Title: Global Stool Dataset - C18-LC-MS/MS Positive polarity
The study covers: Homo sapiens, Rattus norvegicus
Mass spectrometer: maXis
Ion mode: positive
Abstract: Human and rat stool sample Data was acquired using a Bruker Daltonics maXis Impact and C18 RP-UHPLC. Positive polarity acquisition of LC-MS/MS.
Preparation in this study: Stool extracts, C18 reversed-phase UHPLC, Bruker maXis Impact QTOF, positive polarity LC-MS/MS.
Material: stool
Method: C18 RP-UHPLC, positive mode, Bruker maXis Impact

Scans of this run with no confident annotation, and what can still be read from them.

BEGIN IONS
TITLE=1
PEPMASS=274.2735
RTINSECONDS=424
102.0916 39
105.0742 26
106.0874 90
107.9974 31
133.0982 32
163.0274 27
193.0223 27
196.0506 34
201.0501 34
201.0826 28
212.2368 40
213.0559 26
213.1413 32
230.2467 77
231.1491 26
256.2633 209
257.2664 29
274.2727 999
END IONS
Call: Composition C16H36NO2+; not identified further.

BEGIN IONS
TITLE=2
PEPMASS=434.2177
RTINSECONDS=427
144.0793 53
153.0678 71
178.0751 89
180.0798 220 C13H10N+
190.0636 196 C14H8N+
191.0693 41
192.0673 61
206.0816 128 C11H12NO3+
207.0902 999 C14H11N2+
208.0916 180
235.0964 458 C14H11N4+
236.0985 68
289.1310 221
306.1700 67 C18H20N5+
END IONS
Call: Composition C24H28N5O3+; not identified further.
Ranked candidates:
  Valeryl-4-hydroxyvalsartan, CC(O)CCC(=O)N(Cc1ccc(-c2ccccc2-c2nn[nH]n2)cc1)C(C(=O)O)C(C)C as [M+H-H2O]+ 0.30
  C=CCCC(=O)N(Cc1ccc(-c2ccccc2-c2nn[nH]n2)cc1)C(C(=O)O)C(C)C as [M+H]+ 0.27
  not listed 0.43

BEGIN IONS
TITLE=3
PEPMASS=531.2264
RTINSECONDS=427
238.1002 46
250.1013 225 C17H13FN+
251.1047 62
276.1160 157 C16H17FO3+•
277.1204 42
292.1490 86 C20H19FN+
336.1368 125
354.1476 429
355.1506 94
396.1952 999
397.1985 276
398.1984 52
422.1738 277
423.1766 79
531.2242 64 C31H32FN2O5+ precursor
END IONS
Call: Tentative composition C31H32FN2O5+.

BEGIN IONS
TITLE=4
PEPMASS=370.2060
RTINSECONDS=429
95.0853 146 C7H11+
105.0706 154 C8H9+
119.0854 309 C9H11+
132.0115 999 C4H6NO2S+
133.1009 178 C10H13+
145.0994 224
147.1176 164 C11H15+
159.1173 188 C12H15+
185.1329 114 C14H17+
199.1470 152 C15H19+
213.1648 112 C16H21+
221.1364 154
264.1785 242 C16H26NS+
310.1845 420 C17H28NO2S+ (loss of C2H4O2)
324.1992 314 C18H30NO2S+ (loss of CH2O2)
337.2572 116
355.2617 396
370.2041 256 C19H32NO4S+ precursor
END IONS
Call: Tentative composition C19H32NO4S+.

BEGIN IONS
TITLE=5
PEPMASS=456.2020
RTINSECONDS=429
111.0439 181 C6H7O2+
149.1323 252 C11H17+
162.1171 188
169.0985 206
173.0930 174
178.0766 336 C14H10+•
179.0843 202 C14H11+
195.0982 193 C9H16NaO3+
197.1261 201 C8H18N2NaO2+
207.0917 999 C14H11N2+
208.0938 181
229.0724 206
285.1344 255
300.1474 691
301.1518 193
329.1531 186
339.2199 188
456.1988 332 C24H27N5NaO3+ precursor
END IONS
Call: Ion C24H27N5NaO3+, likely [M+Na]+ of C24H27N5O3; structure open. This ion alone may not settle the call.

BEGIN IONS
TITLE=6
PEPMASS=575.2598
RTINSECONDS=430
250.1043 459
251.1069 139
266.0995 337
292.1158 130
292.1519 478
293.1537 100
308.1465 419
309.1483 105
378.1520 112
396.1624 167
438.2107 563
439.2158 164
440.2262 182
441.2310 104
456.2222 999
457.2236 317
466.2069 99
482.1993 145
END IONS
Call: [M+H]+ of C33H35FN2O6; a weak lead is CC(C)c1c(C(=O)N(O)c2ccccc2)c(-c2ccccc2)c(-c2ccc(F)cc2)n1CCC(O)CC(O)CC(=O)O or something close to it.

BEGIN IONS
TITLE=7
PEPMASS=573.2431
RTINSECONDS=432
250.1031 553 C17H13FN+
266.0990 360 C17H13FNO+
292.1142 148 C19H15FNO+
292.1505 666 C20H19FN+
293.1519 161
294.1301 150 C19H17FNO+
306.1314 172 C16H20NO5+
308.1459 940 C20H19FNO+
309.1482 240
396.1642 291 C26H21FN2O+•
420.1979 148
438.2101 999
439.2125 285
440.2243 450
456.2201 992
457.2237 220
482.1978 165
573.2410 184 C33H34FN2O6+ precursor
END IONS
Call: Tentative composition C33H34FN2O6+.

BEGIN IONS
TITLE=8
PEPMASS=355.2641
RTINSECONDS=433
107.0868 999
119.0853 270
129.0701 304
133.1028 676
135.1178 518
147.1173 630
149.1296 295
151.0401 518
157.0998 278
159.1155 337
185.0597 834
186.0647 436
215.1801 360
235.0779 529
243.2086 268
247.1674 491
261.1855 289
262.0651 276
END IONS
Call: Tentative composition C24H35O2+.

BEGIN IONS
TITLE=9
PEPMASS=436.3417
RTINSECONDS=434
133.1003 115 C10H13+
144.1019 198 C7H14NO2+
147.1159 141 C11H15+
161.1318 116 C12H17+
175.1487 139 C13H19+
180.0797 269 C13H10N+
190.0647 127
206.0840 136
207.0904 999
208.0920 289
215.1783 208 C16H23+
235.0973 478 C13H15O4+
289.1331 132
291.1487 144
339.2675 160 C24H35O+ (loss of C2H11NO3)
399.3267 122
400.3216 799 C26H42NO2+ (loss of 2 H2O)
401.3235 188
END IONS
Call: Ion C26H46NO4+, likely [M+H]+ of C26H45NO4; structure open.

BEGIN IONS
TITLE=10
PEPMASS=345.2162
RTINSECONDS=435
146.0598 374 C9H8NO+
147.0544 132 C8H7N2O+
161.0694 193
162.0571 135
170.0608 88 C11H8NO+
172.0390 136 C10H6NO2+
184.0766 214 C12H10NO+
189.0640 81
205.0611 119 C10H9N2O3+
206.0674 145 C10H10N2O3+•
207.0726 110
219.0760 149 C11H11N2O3+
220.0808 91
284.2003 347 C19H26NO+ (loss of CH3NO2)
285.1952 999 C18H25N2O+ (loss of C2H4O2)
286.2003 165
315.0472 85
345.2156 253 C20H29N2O3+ precursor
END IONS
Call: Ion C20H29N2O3+, likely [M+H]+ of C20H28N2O3; structure open.

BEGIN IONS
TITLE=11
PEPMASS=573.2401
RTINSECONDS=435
158.0804 468 C7H12NO3+
250.1017 446 C17H13FN+
280.1496 140 C19H19FN+
290.1329 493 C20H17FN+
291.1337 154
292.1479 696 C20H19FN+
293.1513 151
308.1430 518
316.1476 160 C22H19FN+
320.1438 390
402.1862 140
420.1962 216
437.2222 494
438.2080 999
439.2103 342
463.1996 313
464.1900 227 C30H25FN2O2+•
573.2373 524 C33H34FN2O6+ precursor
END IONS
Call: Tentative composition C33H34FN2O6+. This scan alone may not settle the call.

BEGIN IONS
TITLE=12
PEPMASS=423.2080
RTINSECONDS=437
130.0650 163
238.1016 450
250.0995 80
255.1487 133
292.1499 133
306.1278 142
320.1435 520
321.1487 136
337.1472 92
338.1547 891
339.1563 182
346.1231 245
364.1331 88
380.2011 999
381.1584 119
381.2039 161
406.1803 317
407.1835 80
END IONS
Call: Neutral losses: NH3 to 406.1803, HNCO to 380.2011. Fragments with one fitting formula: 130.0650 C9H8N+. Possible markers: 130.0650 (indole methylene). No confident formula. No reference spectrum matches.

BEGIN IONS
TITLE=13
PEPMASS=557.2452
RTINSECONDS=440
250.1023 377 C17H13FN+
251.1053 67
276.0824 90 C18H11FNO+
276.1173 295 C19H15FN+
277.1217 72
292.1492 395 C20H19FN+
293.1521 98
302.0972 54
318.1286 96
318.1643 74 C22H21FN+
362.1541 106
380.1656 397
381.1692 102
422.2126 999
423.2160 236
430.1800 48
448.1912 444
449.1944 98
END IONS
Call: [M+H]+ of C33H33FN2O5; a weak lead is O-Hydroxyatorvastatin lactone, CC(C)c1c(C(=O)Nc2ccccc2O)c(-c2ccccc2)c(-c2ccc(F)cc2)n1CCC1CC(O)CC(=O)O1 or something close to it.
Ranked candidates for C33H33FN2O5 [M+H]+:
  O-Hydroxyatorvastatin lactone, CC(C)c1c(C(=O)Nc2ccccc2O)c(-c2ccccc2)c(-c2ccc(F)cc2)n1CCC1CC(O)CC(=O)O1 0.14
  P-Hydroxyatorvastatin lactone, CC(C)c1c(C(=O)Nc2ccc(O)cc2)c(-c2ccccc2)c(-c2ccc(F)cc2)n1CCC1CC(O)CC(=O)O1 0.09
  not listed 0.77

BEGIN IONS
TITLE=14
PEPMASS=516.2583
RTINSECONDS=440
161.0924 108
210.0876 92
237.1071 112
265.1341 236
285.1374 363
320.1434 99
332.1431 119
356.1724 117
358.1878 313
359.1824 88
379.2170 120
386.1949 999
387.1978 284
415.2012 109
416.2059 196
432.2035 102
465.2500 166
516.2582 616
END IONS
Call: No confident formula. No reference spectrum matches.

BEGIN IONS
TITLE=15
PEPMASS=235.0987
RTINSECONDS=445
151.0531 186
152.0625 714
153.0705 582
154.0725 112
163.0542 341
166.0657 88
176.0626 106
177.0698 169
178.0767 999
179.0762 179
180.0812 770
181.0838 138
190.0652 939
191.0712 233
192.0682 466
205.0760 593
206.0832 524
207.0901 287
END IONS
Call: Ion C14H11N4+, likely [M+H]+ of C14H10N4; structure open.

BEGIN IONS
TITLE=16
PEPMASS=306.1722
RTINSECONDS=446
152.0625 49
153.0703 80 C12H9+
178.0715 58
179.0747 62
180.0809 325 C13H10N+
181.0848 63
190.0644 147 C14H8N+
191.0713 62
192.0693 76
205.0757 128 C14H9N2+
206.0830 279 C14H10N2+•
207.0914 999 C14H11N2+ (loss of C4H9N3)
208.0950 124
END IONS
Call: Ion C18H20N5+, likely [M+H]+ of C18H19N5; structure open.

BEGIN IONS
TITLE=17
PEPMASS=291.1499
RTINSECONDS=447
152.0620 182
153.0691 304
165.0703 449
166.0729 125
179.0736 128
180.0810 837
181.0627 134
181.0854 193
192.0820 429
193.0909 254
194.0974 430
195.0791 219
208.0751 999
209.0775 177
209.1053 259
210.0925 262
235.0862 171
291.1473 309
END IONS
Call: Neutral losses: C4H8 to 235.0862. Candidate ion formulas, none certain: C19H19N2O+ 0.62. The first would be C19H18N2O as [M+H]+. Under C19H19N2O+: fragments: 235.0862 C15H11N2O+, 208.0751 C14H10NO+, 195.0791 C14H11O+, 194.0974 C14H12N+, 180.0810 C13H10N+, 165.0703 C13H9+, 153.0691 C12H9+. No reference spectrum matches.

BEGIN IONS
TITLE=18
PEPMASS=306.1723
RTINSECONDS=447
153.0703 66 C12H9+
179.0717 69
180.0801 245 C13H10N+
181.0827 51
190.0647 142 C14H8N+
191.0727 64
192.0706 84
205.0775 75
206.0832 285 C14H10N2+•
207.0914 999 C14H11N2+ (loss of C4H9N3)
208.0956 109
END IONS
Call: Ion C18H20N5+, likely [M+H]+ of C18H19N5; structure open. Likely class: Benzene and substituted derivatives.

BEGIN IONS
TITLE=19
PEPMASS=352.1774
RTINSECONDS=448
153.0694 147 C12H9+
178.0768 186 C14H10+•
180.0805 343 C13H10N+
181.0836 50
190.0650 320 C14H8N+
191.0719 102 C14H9N+•
192.0691 93
205.0778 74
206.0831 346 C14H10N2+•
207.0916 999 C14H11N2+
208.0948 140
235.0965 257 C14H11N4+
END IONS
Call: [M+H]+ of C19H21N5O2; best candidate, uncertain: CC(C)C(NCc1ccc(-c2ccccc2-c2nn[nH]n2)cc1)C(=O)O.
Ranked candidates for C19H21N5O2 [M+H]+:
  CC(C)C(NCc1ccc(-c2ccccc2-c2nn[nH]n2)cc1)C(=O)O 0.61
  not listed 0.39

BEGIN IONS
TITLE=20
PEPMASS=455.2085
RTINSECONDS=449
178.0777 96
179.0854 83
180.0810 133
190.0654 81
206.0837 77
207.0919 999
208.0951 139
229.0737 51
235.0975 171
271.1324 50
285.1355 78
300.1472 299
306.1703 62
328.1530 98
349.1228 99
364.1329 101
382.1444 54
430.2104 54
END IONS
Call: Candidate ion formulas, none certain: C27H27N4O3+ 0.10. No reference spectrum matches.

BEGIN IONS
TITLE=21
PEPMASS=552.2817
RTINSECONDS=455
118.0862 136 C5H12NO2+
180.0808 68 C13H10N+
190.0652 72 C14H8N+
192.0793 101 C14H10N+
194.0960 88 C14H12N+
207.0914 739 C14H11N2+
208.0939 117
235.0979 999 C14H11N4+
236.0999 138
237.1133 131
291.1491 654 C19H19N2O+
292.1522 112
306.1717 376 C18H20N5+
307.1739 65
333.1333 87
352.1772 147
362.2234 95 C23H28N3O+
418.2232 71
END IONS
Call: Tentative composition C29H38N5O6+.

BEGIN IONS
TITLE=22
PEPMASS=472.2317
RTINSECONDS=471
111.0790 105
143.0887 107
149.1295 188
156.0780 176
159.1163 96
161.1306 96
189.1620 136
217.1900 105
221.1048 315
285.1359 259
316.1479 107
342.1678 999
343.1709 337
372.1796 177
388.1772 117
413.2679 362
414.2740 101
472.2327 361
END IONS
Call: Fragments with one fitting formula: 159.1163 C12H15+. No confident formula. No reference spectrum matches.

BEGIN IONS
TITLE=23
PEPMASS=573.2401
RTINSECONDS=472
250.1005 188 C14H15FO3+•
278.1338 163 C19H17FN+
290.1339 162 C20H17FN+
292.0728 200
292.1511 173 C20H19FN+
294.1297 442 C19H17FNO+
295.1320 169
296.1446 197
306.1278 603
308.1439 999
309.1464 201
422.1393 220
436.1901 311
437.1966 174 C26H29O6+
438.2077 841
439.2076 241 C30H28FO2+
456.2172 230
557.2392 186
END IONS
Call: Tentative composition C33H34FN2O6+.

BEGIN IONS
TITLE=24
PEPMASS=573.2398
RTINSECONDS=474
109.0459 191
155.0708 251
207.0906 192 C14H11N2+
266.0946 188
291.1405 214 C17H20FO3+
292.0757 238
294.1284 672
296.1469 200 C15H22NO5+
306.1284 587
308.1439 999
309.1496 186
402.1837 232
436.1880 396 C29H26NO3+
438.2057 704
439.2056 334 C30H28FO2+
440.2183 285
456.2153 464
557.2513 189
END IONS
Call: Tentative composition C33H34FN2O6+.

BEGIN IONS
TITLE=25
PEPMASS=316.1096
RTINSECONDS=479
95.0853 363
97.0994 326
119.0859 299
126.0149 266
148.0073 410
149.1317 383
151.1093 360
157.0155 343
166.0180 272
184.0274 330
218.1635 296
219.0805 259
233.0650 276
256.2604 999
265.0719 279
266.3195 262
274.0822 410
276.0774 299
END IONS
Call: Fragments with one fitting formula: 119.0859 C9H11+, 95.0853 C7H11+. No confident formula. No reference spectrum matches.
